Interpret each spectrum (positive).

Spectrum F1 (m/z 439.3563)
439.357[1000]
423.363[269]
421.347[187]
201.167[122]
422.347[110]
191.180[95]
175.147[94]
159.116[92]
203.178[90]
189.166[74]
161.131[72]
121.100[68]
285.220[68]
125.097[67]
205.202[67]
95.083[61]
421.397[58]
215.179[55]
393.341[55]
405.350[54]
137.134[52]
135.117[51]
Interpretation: Ion formula C30H47O2+; adduct and structure open. A better scan would help confirm this. Retention 1035 s.

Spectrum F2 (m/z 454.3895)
269.249[1000] C17H33O2+ (loss of C10H19NO2)
151.112[593] C10H15O+
377.343[413] C25H45O2+ (loss of C2H7NO2)
270.252[123]
378.348[85]
97.102[65] C7H13+
83.086[45] C6H11+
95.050[37]
111.116[37]
152.115[36]
169.125[31]
81.034[24]
125.134[20]
Interpretation: Best ion formula, uncertain: C27H52NO4+. Estimated probability 0.68. Retention 1038 s.

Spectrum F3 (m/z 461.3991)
123.081[1000] C8H11O+
461.402[329] C30H53O3+ (precursor)
321.317[133] C22H41O+ (loss of C8H12O2)
95.086[120] C7H11+
123.045[59] C7H7O2+
124.084[54]
141.092[45] C8H13O2+
81.034[43] C5H5O+
151.112[20]
Interpretation: C30H53O3+; most likely C30H52O3 as [M+H]+. No structure assigned. Estimated probability 0.72. Retention 1039 s.

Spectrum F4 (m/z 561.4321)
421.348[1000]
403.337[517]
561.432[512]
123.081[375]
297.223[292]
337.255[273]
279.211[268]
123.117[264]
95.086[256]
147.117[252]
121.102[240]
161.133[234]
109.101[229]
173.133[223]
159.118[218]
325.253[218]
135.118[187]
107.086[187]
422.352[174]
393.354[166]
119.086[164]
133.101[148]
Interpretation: Low-mass fragments fit 173.133 C13H17+, 119.086 C9H11+, 109.101 C8H13+, 107.086 C8H11+, 95.086 C7H11+. Formula candidates: C38H57O3+ (score 0.47, explains 96%). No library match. Retention 1040 s.

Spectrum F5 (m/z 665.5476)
123.081[1000] C8H11O+
443.393[369] C30H51O2+
95.086[298] C7H11+
141.091[249] C8H13O2+
124.083[216]
444.396[187]
583.473[138]
584.477[113]
142.094[87]
303.301[79] C17H39N2O2+
123.119[56]
147.119[51]
109.103[51]
97.101[49] C7H13+
391.287[47] C24H39O4+
585.486[47]
135.117[47]
459.396[45] C29H51N2O2+
151.116[38]
304.306[38]
165.165[38]
665.557[38]
Interpretation: Best ion formula, uncertain: C39H73N2O6+. Estimated probability 0.57. Retention 1040 s.
Possible structures (probability): CCCCCCC=CCOC(=O)C=CCCCCCN(CCCCCCCC(=O)OCC=CCCCCCC)C(=O)OC(C)(C)C as [M+NH4]+: 10% | CCCCCCC=CCOC(=O)CCCCCCCN(CCCCCCCC(=O)OCC=CCCCCCC)C(=O)COCN(C)C as [M+H]+: 5% | something else: 85%

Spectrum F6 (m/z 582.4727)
123.081[1000] C8H11O+
141.092[871] C8H13O2+
505.428[515] C32H57O4+ (loss of C2H7NO2)
95.086[328] C7H11+
445.404[253] C30H53O2+ (loss of C4H11NO4)
463.418[165] C30H55O3+ (loss of C4H9NO3)
506.433[139]
97.101[102] C7H13+
111.117[93] C8H15+
441.377[86]
142.094[82]
305.319[77]
442.381[76]
124.084[65]
151.112[63] C10H15O+
123.118[62]
191.178[59]
81.070[58] C6H9+
81.036[47]
137.133[40] C10H17+
135.117[40]
446.410[37]
Interpretation: Best ion formula, uncertain: C34H64NO6+. Estimated probability 0.57. Retention 1041 s.

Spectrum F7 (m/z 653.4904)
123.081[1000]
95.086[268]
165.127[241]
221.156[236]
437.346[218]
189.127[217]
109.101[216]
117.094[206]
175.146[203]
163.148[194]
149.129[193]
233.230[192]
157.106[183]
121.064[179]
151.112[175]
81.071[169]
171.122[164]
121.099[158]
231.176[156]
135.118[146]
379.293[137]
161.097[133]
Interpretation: Low-mass fragments fit 109.101 C8H13+, 95.086 C7H11+, 81.071 C6H9+. Formula: undetermined. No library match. Retention 1042 s.

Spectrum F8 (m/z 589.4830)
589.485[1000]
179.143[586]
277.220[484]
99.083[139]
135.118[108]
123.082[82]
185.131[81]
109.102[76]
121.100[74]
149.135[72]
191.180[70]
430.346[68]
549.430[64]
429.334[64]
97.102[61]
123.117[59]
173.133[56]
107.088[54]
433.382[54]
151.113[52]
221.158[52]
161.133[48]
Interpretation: Low-mass fragments fit 173.133 C13H17+, 151.113 C10H15O+, 109.102 C8H13+, 97.102 C7H13+. Formula: undetermined. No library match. Retention 1042 s.

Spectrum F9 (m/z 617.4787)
123.081[1000] C8H11O+
95.085[330] C7H11+
141.092[208] C8H13O2+
165.127[115]
459.384[108] C30H51O3+ (loss of C8H14O3)
443.392[71] C30H51O2+ (loss of C8H14O4)
81.072[58]
81.033[57] C5H5O+
365.307[48] C23H41O3+
441.369[45]
109.101[43] C8H13+
460.384[43]
121.065[41] C8H9O+
93.070[41] C7H9+
135.118[40]
99.081[35]
337.313[33]
124.085[32]
113.096[31]
319.300[31]
137.138[29]
142.094[29]
Interpretation: Best ion formula, uncertain: C38H65O6+. Estimated probability 0.69. Retention 1047 s.

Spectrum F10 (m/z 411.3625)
411.363[1000] C29H47O+ (precursor)
393.353[572] C29H45+ (loss of H2O)
159.118[175]
161.134[125]
175.116[122]
157.103[112]
95.086[102] C7H11+
173.132[88] C13H17+
394.352[84]
239.184[72]
317.294[71]
123.120[68]
199.153[68]
137.138[67]
163.163[65]
131.086[62] C10H11+
257.188[59]
97.065[56] C6H9O+
81.069[55]
171.116[53]
151.152[53]
299.273[53] C22H35+ (loss of C7H12O)
Interpretation: C29H47O+; most likely C29H46O as [M+H]+. No structure assigned. A better scan would help confirm this. Estimated probability 0.77. Retention 1047 s.
Possible structures for C29H46O [M+H]+ (probability): CC1CCC2(C)CCC3(C)C(=CCC4C5(C)CCC(=O)C(C)C5CCC43C)C2C1C: 16% | CC1(C)CCC2(C)CCC3(C)C4=CCC5C(C)(C)C(=O)CCC5(C)C4CCC3C2C1: 5% | CC1C(=O)CCC2C3=CCC4(C)C5CC(C)(C)CCC5(C)CCC4(C)C3CCC12C: 4% | something else: 75%

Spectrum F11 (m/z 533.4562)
533.457[1000] C34H61O4+ (precursor)
169.124[979] C10H17O2+
151.113[854] C10H15O+
123.118[144]
141.094[106]
97.102[105] C7H13+
473.435[96] C32H57O2+ (loss of C2H4O2)
152.116[91]
123.081[87] C8H11O+
81.071[78] C6H9+
491.445[65] C32H59O3+ (loss of C2H2O)
95.085[62] C7H11+
109.103[56] C8H13+
170.128[54]
137.135[42]
111.116[37]
305.323[35]
83.090[32]
133.100[28]
445.442[26]
167.184[26]
323.338[24]
Interpretation: Best ion formula, uncertain: C34H61O4+. Estimated probability 0.72. Retention 1048 s.

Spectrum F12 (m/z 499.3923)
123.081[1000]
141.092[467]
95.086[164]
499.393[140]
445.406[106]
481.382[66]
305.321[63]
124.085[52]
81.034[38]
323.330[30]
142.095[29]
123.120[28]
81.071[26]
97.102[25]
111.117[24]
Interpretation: Formula candidates: C31H51N2O3+ (score 0.57, explains 72%). Top candidate: [M+H]+ of C31H50N2O3. If C31H51N2O3+: fragments: 481.382 C31H49N2O2+, 305.321 C22H41+, 141.092 C8H13O2+, 123.081 C8H11O+, 95.086 C7H11+. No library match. Retention 1050 s.

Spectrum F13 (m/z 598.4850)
397.349[1000] C28H45O+
423.365[770] C30H47O+ (loss of C8H17NO3)
441.375[250] C30H49O2+ (loss of C8H15NO2)
175.149[226]
149.133[178]
161.133[148]
405.354[147] C30H45+ (loss of C8H19NO4)
398.353[146]
424.367[110]
163.149[108]
109.101[88] C8H13+
95.086[84] C7H11+
123.118[82]
123.082[78] C8H11O+
301.256[76] C21H33O+
203.144[72] C14H19O+
201.165[70] C15H21+
135.117[69]
563.453[64]
107.086[64] C8H11+
191.143[63] C13H19O+
147.118[59]
Interpretation: Best ion formula, uncertain: C38H64NO4+. Estimated probability 0.81. Retention 1050 s.

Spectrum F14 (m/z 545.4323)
123.081[1000] C8H11O+
245.152[566]
545.430[242] C33H57N2O4+ (precursor)
124.083[182]
93.070[117] C7H9+
119.090[116]
379.337[108] C28H43+ (loss of C5H14N2O4)
141.095[107]
155.069[102]
273.145[92]
135.115[91]
187.151[84]
245.198[78]
337.277[74]
313.289[69] C23H37+
83.085[68] C6H11+
509.420[68]
71.094[65]
221.206[65]
213.167[64]
163.113[62] C11H15O+
70.905[60]
Interpretation: Best ion formula, uncertain: C33H57N2O4+. Estimated probability 0.74. Retention 1051 s.

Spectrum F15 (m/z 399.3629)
399.364[1000] C28H47O+ (precursor)
109.066[173] C7H9O+
97.065[159] C6H9O+
381.351[29] C28H45+ (loss of H2O)
95.086[16] C7H11+
149.133[15]
123.081[14] C8H11O+
81.071[13] C6H9+
110.070[13]
83.049[11] C5H7O+
159.117[10]
135.116[10]
161.134[9]
97.103[9] C7H13+
109.101[8] C8H13+
215.182[8]
177.133[7]
163.111[7] C11H15O+
133.101[7]
191.144[7] C13H19O+
231.169[7]
121.101[6]
Interpretation: [M+H]+ of C28H46O; best candidate, uncertain: campest-4-en-3-one, CC(C)C(C)CCC(C)C1CCC2C3CCC4=CC(=O)CCC4(C)C3CCC12C. Estimated probability 0.59. Retention 1055 s.
Possible structures for C28H46O [M+H]+ (probability): campest-4-en-3-one, CC(C)C(C)CCC(C)C1CCC2C3CCC4=CC(=O)CCC4(C)C3CCC12C: 59% | CCC(C)CCCC(C)C1CCC2C3CCC4=CC(=O)CCC4(C)C3CCC12C: 3% | something else: 38%

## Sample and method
Source given for the study: eudicotyledons
MS platform: Maxis II q-TOF
Preparation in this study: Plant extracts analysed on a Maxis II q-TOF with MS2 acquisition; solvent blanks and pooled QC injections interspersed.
Study: Various plant parts
